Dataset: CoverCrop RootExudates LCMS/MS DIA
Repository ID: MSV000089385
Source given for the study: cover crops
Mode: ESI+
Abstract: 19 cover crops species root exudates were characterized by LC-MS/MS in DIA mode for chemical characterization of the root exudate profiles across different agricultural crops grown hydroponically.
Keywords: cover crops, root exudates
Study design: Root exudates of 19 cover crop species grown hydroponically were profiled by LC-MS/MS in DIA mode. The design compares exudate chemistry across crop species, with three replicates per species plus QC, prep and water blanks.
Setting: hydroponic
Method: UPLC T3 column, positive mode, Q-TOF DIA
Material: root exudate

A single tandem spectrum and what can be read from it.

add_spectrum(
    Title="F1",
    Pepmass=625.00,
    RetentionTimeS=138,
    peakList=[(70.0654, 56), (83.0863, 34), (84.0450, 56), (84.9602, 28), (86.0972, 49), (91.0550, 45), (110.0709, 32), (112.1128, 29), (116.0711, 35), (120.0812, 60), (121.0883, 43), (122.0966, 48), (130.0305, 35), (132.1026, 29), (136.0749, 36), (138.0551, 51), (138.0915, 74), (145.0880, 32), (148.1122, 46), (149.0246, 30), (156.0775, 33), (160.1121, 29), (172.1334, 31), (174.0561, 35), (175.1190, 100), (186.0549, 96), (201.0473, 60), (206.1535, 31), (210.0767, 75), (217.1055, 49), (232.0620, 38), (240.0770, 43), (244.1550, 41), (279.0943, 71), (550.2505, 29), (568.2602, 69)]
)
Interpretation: Reads as inorganic or metal-containing ion. A better scan would help confirm this. Confidence 0.78.
